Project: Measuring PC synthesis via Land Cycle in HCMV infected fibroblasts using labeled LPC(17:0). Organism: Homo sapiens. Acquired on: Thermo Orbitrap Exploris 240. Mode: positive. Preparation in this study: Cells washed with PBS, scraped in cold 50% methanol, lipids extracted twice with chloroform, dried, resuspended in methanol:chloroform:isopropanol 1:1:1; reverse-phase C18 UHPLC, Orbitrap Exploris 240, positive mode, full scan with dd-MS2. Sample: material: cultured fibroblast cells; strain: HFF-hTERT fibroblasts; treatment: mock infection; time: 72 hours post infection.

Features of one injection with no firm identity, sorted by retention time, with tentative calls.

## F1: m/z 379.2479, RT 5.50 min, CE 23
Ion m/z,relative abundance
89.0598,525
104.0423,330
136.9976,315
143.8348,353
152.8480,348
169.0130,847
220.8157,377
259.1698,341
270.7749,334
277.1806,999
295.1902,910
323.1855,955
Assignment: Best ion formula, uncertain: C22H35O5+.
Annotated peaks: 169.0130 C7H5O5+; 259.1698 C17H23O2+; 277.1806 C17H25O3+; 295.1902 C17H27O4+ loss of C5H8O; 323.1855 C18H27O5+ loss of C4H8

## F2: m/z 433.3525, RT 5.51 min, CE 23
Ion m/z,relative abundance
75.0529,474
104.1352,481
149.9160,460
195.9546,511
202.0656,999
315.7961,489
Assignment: Best ion formula, uncertain: C24H49O6+. Another ion of the same compound would help confirm this. Some main peaks are unassigned, so the spectrum may be mixed.

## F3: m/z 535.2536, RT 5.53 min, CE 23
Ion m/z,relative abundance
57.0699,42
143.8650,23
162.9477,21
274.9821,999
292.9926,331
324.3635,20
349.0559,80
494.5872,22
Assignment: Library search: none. Candidate ion formulas, none certain: C28H39O10+, score 0.87. Top candidate: [M+H]+ of C28H38O10. Assuming C28H39O10+: fragment formulas: 349.0559 C16H13O9+, 57.0699 C4H9+.

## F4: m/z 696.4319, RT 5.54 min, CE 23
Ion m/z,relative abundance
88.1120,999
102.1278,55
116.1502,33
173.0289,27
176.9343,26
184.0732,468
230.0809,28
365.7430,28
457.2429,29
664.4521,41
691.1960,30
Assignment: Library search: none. Candidate ion formulas, none certain: C37H62NO11+, score 0.84; C34H64N3NaO8P+, score 0.10.

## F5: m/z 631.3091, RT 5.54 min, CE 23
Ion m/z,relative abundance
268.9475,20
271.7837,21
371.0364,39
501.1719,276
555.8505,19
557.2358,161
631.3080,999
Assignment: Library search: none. No confident formula.

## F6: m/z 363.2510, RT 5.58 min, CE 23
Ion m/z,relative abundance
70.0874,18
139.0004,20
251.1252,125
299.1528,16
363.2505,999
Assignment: Best ion formula, uncertain: C20H36NaO4+.
Annotated peaks: 139.0004 C4H4NaO4+; 251.1252 C12H20NaO4+; 363.2505 precursor
Structure candidates for C20H36O4 [M+Na]+, most likely first: Bis(2-ethylhexyl), CCCCC(CC)COC(=O)C=CC(=O)OCC(CC)CCCC, p=0.30; other, p=0.70

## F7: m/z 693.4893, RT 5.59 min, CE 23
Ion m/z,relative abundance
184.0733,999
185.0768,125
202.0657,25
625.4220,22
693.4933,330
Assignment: Best ion formula, uncertain: C36H71NO9P+. What was isolated is the M+1 isotope of that ion. The spectrum may be mixed.

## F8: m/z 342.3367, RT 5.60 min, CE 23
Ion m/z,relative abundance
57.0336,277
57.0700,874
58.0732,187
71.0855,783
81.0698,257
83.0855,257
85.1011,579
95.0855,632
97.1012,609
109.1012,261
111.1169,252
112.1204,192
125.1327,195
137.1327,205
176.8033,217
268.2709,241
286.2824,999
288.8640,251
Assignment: Best ion formula, uncertain: C21H44NO2+. The spectrum may be mixed.
Annotated peaks: 57.0336 C3H5O+; 57.0700 C4H9+; 71.0855 C5H11+; 81.0698 C6H9+; 83.0855 C6H11+; 85.1011 C6H13+; 95.0855 C7H11+; 97.1012 C7H13+; 109.1012 C8H13+; 111.1169 C8H15+; 125.1327 C9H17+; 137.1327 C10H17+

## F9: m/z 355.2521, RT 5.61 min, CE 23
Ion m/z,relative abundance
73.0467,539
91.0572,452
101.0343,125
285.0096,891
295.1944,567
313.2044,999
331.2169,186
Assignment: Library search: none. No confident formula. Losses from the precursor: C3H6 to 313.2044.

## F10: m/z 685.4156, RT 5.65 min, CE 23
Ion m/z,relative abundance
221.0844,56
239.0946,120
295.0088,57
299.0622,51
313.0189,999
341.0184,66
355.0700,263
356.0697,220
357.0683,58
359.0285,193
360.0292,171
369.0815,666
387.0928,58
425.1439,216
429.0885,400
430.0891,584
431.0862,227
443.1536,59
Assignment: Reads as siloxane background ion. A better scan would help confirm this.

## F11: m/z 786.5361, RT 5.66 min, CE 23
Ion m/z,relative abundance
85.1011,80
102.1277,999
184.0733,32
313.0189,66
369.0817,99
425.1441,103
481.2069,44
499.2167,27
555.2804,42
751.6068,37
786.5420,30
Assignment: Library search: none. No confident formula.

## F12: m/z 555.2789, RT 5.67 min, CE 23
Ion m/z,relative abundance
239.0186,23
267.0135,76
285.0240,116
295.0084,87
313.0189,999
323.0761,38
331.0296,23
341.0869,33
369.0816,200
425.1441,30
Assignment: Best ion formula, uncertain: C28H43O11+.
Annotated peaks: 267.0135 C11H7O8+; 285.0240 C11H9O9+; 295.0084 C12H7O9+; 313.0189 C12H9O10+; 369.0816 C16H17O10+

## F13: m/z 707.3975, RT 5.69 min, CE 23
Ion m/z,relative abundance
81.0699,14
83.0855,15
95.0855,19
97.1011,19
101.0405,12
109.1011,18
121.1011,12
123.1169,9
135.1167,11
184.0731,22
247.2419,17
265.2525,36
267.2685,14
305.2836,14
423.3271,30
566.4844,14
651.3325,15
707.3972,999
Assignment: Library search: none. No confident formula.

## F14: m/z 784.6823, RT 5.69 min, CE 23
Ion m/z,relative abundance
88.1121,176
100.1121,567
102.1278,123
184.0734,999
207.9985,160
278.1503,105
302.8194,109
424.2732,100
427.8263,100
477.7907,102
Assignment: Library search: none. No confident formula.

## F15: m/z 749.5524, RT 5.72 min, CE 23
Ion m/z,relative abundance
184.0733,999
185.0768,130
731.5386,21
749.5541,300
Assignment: Probably PS O-34:1, C40H78NO9P, as [M+H]+. What was isolated is the M+1 isotope of that ion.
